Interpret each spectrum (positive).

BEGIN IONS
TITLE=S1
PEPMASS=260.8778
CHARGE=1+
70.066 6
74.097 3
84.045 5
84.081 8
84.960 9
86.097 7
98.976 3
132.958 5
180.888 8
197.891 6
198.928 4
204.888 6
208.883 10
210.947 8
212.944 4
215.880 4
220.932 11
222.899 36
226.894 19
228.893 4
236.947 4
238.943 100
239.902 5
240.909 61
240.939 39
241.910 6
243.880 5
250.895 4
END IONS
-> Reads as inorganic or metal-containing ion. Confidence 0.80. tR 43 s.

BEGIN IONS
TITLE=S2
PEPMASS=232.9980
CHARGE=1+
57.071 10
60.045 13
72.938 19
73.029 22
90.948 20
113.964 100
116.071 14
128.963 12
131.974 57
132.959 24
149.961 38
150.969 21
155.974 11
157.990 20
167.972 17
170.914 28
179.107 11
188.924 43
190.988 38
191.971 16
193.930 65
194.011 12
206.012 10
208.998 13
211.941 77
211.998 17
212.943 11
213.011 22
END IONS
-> Reads as inorganic or metal-containing ion. Confidence 0.65. tR 48 s.

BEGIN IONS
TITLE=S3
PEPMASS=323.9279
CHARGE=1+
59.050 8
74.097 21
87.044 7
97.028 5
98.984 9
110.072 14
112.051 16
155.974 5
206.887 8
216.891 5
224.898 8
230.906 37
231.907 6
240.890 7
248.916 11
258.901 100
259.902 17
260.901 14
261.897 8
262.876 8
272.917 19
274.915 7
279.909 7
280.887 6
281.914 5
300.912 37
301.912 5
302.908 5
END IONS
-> Ion formula probably C5H5NNaO10P2+. tR 43 s.

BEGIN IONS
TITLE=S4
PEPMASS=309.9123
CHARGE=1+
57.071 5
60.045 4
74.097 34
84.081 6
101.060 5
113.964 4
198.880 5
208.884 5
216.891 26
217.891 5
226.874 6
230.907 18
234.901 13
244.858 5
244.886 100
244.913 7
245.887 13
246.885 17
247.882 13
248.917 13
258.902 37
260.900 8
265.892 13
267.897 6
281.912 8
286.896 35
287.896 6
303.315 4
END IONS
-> Reads as inorganic or metal-containing ion. Confidence 0.80. tR 52 s.

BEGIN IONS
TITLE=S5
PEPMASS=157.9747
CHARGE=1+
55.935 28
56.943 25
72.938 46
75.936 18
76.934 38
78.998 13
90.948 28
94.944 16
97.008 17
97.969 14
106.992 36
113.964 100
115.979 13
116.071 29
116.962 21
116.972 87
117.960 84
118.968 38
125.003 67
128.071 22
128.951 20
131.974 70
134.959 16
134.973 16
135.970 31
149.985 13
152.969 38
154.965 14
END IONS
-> Reads as inorganic or metal-containing ion. Confidence 0.65. tR 40 s.

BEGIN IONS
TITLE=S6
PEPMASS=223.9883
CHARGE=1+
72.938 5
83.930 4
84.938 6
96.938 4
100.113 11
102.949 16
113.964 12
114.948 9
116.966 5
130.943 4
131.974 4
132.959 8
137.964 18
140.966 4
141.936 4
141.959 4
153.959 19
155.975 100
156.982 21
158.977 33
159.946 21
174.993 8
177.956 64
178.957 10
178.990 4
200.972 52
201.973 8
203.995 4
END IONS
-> Reads as inorganic or metal-containing ion. Confidence 0.80. tR 42 s.

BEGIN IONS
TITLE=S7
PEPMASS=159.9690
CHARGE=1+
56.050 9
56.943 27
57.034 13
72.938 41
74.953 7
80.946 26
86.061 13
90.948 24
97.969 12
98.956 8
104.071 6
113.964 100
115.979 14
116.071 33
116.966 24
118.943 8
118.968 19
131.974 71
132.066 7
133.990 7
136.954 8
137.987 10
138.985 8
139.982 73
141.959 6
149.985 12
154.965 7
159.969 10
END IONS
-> Reads as inorganic or metal-containing ion. Confidence 0.65. tR 45 s.

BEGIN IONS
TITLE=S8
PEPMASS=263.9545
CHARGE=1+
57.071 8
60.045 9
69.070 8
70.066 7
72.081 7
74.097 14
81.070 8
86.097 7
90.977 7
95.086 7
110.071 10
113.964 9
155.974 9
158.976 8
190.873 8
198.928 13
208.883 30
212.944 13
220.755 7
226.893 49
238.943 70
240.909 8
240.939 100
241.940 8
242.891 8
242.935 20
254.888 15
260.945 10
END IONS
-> Reads as inorganic or metal-containing ion. Confidence 0.65. tR 43 s.

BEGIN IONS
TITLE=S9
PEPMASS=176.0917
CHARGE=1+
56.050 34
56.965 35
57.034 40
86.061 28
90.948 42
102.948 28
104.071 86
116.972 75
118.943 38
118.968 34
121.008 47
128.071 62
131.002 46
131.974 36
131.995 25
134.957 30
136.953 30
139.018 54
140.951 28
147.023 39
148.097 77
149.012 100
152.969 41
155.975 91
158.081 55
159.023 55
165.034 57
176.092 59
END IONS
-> C7H14NO4+; most likely C7H13NO4 as [M+H]+. No structure assigned. Much of the strong signal is not assigned to this ion. tR 46 s.

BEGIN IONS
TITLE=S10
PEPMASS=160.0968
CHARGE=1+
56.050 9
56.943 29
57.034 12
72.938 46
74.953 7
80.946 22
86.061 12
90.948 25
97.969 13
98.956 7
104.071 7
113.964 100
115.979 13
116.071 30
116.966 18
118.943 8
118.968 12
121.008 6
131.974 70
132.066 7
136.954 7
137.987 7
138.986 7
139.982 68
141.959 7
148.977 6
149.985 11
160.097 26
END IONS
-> Ion formula probably C7H14NO3+. Much of the strong signal is not assigned to this ion. tR 51 s.

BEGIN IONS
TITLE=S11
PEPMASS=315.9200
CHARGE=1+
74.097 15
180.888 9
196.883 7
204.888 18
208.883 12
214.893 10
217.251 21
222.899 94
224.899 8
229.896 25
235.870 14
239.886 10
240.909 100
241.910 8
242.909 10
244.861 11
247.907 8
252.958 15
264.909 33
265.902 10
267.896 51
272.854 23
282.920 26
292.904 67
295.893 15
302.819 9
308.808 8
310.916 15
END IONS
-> Reads as inorganic or metal-containing ion. Confidence 0.80. tR 44 s.

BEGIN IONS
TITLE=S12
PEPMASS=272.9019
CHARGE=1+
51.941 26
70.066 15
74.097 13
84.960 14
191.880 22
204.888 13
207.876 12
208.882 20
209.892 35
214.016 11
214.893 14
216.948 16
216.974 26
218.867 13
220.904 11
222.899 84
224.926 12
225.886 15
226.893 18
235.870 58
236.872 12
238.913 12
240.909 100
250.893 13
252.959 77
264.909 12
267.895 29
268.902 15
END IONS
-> Reads as inorganic or metal-containing ion. Confidence 0.65. tR 49 s.

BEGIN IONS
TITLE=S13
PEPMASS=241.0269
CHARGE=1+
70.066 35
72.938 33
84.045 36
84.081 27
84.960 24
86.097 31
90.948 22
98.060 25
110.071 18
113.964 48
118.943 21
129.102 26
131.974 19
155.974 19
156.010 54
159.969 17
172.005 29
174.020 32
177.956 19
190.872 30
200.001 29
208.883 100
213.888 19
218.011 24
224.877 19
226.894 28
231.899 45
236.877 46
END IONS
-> Reads as inorganic or metal-containing ion. Confidence 0.80. tR 40 s.

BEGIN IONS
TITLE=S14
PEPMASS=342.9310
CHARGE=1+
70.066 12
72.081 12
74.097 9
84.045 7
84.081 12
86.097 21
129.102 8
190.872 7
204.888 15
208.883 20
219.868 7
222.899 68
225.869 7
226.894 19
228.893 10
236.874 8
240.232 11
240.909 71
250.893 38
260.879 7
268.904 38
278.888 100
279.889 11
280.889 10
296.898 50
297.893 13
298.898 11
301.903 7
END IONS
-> Small ions: 129.102 C6H13N2O+, 86.097 C5H12N+, 84.081 C5H10N+, 84.045 C4H6NO+, 74.097 C4H12N+, 72.081 C4H10N+. Commonly read as 86.097 (leucine or isoleucine immonium), though other structures fit. tR 40 s.

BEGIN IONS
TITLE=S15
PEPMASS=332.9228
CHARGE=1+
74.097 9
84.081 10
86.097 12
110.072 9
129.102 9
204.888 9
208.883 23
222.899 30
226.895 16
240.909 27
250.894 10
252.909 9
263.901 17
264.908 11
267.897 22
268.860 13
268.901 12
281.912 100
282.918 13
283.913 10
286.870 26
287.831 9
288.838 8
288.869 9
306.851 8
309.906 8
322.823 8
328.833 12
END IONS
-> Reads as inorganic or metal-containing ion. Confidence 0.80. tR 40 s.

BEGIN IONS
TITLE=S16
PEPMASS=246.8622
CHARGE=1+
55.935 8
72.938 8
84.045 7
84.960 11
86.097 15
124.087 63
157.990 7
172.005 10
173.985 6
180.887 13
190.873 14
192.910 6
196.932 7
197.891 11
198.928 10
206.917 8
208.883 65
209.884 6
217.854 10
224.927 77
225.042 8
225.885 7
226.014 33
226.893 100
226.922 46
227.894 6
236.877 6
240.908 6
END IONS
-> Reads as inorganic or metal-containing ion. Confidence 0.65. tR 44 s.

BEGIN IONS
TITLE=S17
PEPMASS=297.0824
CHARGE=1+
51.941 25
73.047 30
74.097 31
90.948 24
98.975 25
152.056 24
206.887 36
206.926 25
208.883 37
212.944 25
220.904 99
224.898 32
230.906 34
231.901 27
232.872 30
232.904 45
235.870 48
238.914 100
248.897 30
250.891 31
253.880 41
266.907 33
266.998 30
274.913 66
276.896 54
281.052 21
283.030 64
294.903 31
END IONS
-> Small ions: 74.097 C4H12N+. tR 44 s.

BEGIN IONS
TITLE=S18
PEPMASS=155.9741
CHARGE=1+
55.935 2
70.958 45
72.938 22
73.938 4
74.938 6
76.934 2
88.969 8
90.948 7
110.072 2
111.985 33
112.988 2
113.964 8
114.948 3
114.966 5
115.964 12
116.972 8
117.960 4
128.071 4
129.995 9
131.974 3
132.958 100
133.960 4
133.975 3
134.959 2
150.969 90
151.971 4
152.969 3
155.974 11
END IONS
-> Reads as inorganic or metal-containing ion. Confidence 0.80. tR 45 s.

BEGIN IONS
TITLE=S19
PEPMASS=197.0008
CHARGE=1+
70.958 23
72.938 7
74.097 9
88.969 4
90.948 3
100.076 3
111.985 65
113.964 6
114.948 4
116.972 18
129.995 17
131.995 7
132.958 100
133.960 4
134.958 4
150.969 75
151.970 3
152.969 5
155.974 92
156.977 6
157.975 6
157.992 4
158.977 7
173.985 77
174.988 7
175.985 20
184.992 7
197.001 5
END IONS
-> Reads as inorganic or metal-containing ion. Confidence 0.80. tR 46 s.

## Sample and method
Mass spectrometer: Q Exactive HF
Run type: blank
Project: Tuebingen Forest Soil Meta-Metabolome
Accession: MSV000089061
